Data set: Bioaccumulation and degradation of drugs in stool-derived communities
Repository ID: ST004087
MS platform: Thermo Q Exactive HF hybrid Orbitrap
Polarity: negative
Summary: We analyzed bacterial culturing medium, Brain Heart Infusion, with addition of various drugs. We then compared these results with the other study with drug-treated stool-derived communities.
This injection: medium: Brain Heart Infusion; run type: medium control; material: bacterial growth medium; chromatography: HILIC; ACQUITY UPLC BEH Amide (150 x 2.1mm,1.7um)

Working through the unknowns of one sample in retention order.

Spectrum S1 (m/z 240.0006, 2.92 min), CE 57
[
74.990/3337 C2H3OS-
120.011/2717 C3H6NO2S-
120.996/10000 C3H5O3S-
240.000/1458 C6H10NO5S2- precursor
]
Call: Ion C6H10NO5S2-, likely [M-H]- of C6H11NO5S2; structure open. Class: Carboxylic acids and derivatives. Confidence 0.77.
Chance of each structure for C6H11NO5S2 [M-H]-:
  3-Mercaptolactate-cysteine disulfide, NC(CSSCC(O)C(=O)O)C(=O)O: 0.22
  O=C(O)C(O)CSNC(CS)C(=O)O: 0.07
  NC(CS)C(=O)OOC(=O)C(O)CS: 0.03
  other: 0.68

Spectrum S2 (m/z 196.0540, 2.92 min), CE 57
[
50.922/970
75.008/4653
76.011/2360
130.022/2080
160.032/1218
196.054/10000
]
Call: The ion is C6H11O7-. The selected precursor is its M+1 isotope peak.

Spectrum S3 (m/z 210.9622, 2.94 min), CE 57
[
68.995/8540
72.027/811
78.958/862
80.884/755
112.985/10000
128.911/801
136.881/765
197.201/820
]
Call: Reads as inorganic or metal-containing ion. Confidence 0.80.

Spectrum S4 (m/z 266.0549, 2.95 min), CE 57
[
78.958/9341 O3P-
85.799/688
96.969/10000 H2O4P-
101.295/573
106.626/649
112.564/560
235.835/744
]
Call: Ion formula probably C7H13N3O6P-. Confidence 0.78.
Chance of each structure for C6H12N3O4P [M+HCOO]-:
  histidinol phosphate, NC(COP(=O)(O)O)Cc1cnc[nH]1: 0.30
  other: 0.70

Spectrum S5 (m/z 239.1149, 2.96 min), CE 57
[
58.029/2913 C2H4NO-
79.956/1897
87.055/783 C3H7N2O-
124.007/4072
151.051/815 C7H7N2O2- (piece *C(Cc1cncn1C)C(=O)O)
166.098/1389 C8H12N3O-
168.077/7598 C7H10N3O2- (piece *NC(Cc1cncn1C)C(=O)O)
195.125/378 C9H15N4O-
239.115/10000 C10H15N4O3- precursor
]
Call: [M-H]- of C10H16N4O3, probably Anserine, Cn1cncc1CC(NC(=O)CCN)C(=O)O. Class: Peptidomimetics. Confidence 0.81.
Chance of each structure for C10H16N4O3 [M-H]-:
  Anserine, Cn1cncc1CC(NC(=O)CCN)C(=O)O: 0.81
  Balenine, Cn1cnc(CC(NC(=O)CCN)C(=O)O)c1: 0.06
  2-(3-aminopropanoylamino)-3-(4H-imidazol-4-yl)butanoic acid, CC(C1C=NC=N1)C(NC(=O)CCN)C(=O)O: 0.05
  other: 0.08

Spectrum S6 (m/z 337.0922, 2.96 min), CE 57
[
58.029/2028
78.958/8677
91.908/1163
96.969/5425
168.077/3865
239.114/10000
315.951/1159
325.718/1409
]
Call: Formula candidates: C10H18N4O7P- (78% of fragment height); C8H23N2O8P2- (78% of fragment height). Neutral losses: H3PO4 to 239.114.

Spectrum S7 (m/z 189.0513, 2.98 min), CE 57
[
74.024/8169 C2H4NO2-
84.008/3591 C3H2NO2-
85.040/3147 C3H5N2O-
100.925/6445
127.051/8594 C5H7N2O2-
154.014/8867 C6H4NO4-
171.041/10000 C6H7N2O4-
]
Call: [M-H]- of C6H10N2O5; a weak lead is NC(CC(=O)O)C(=O)NCC(=O)O or something close to it. Confidence 0.65.
Chance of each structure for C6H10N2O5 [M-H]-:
  NC(CC(=O)O)C(=O)NCC(=O)O: 0.65
  H-ASP(GLY-OH)-OH, NC(CC(=O)NCC(=O)O)C(=O)O: 0.08
  other: 0.27

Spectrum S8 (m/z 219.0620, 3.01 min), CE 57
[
71.995/2485
104.034/8237 C3H6NO3-
104.932/2365
113.035/5366 C4H5N2O2-
152.908/2791
184.023/2927 C7H6NO5-
201.051/10000 C7H9N2O5-
208.752/2866
]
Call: [M-H]- of C7H12N2O6; a weak lead is H-ser-asp-oh, NC(CO)C(=O)NC(CC(=O)O)C(=O)O or something close to it. Class: Carboxylic acids and derivatives. A better scan would help confirm this. Confidence 0.57.
Chance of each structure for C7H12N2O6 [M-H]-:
  H-ser-asp-oh, NC(CO)C(=O)NC(CC(=O)O)C(=O)O: 0.57
  other: 0.43

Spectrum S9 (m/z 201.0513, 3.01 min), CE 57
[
78.958/3203
96.008/6538 C4H2NO2-
97.040/2002 C4H5N2O-
113.035/10000 C4H5N2O2-
113.071/1921 C5H9N2O-
139.051/4001 C6H7N2O2-
201.052/2705 C7H9N2O5- precursor
]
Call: Ion formula probably C7H9N2O5-. Confidence 0.60.

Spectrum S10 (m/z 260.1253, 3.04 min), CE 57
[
69.030/2756
96.008/3870 C4H2NO2-
145.098/4678 C6H13N2O2-
225.088/6152 C10H13N2O4-
242.113/3972 C10H16N3O4-
260.126/10000 C10H18N3O5- precursor
]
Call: Ion C10H18N3O5-, likely [M-H]- of C10H19N3O5; structure open. A better scan would help confirm this. Confidence 0.92.
Chance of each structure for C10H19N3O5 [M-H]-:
  Alpha-Aspartyl-lysine, NCCCCC(NC(=O)C(N)CC(=O)O)C(=O)O: 0.30
  H-Lys-Asp-OH, NCCCCC(N)C(=O)NC(CC(=O)O)C(=O)O: 0.06
  NC(CCCCNC(=O)C(N)CC(=O)O)C(=O)O: 0.04
  other: 0.60

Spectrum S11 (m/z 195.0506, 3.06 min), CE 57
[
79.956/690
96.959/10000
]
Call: The ion is C6H11O7-. A better scan would help confirm this. Much of the strong signal is not assigned to this ion. The spectrum may be mixed.

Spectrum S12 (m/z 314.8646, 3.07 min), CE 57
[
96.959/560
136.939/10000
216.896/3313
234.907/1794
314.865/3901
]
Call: Reads as inorganic or metal-containing ion. Confidence 0.80.

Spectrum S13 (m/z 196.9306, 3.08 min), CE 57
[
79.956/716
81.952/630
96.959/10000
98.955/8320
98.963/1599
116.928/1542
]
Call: Reads as inorganic or metal-containing ion. Confidence 0.80. The spectrum may be mixed.

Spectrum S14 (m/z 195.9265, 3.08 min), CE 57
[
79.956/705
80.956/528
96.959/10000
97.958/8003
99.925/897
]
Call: Reads as inorganic or metal-containing ion. Confidence 0.80.

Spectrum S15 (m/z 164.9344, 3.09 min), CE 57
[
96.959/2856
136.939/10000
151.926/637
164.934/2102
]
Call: Reads as inorganic or metal-containing ion. Confidence 0.65.
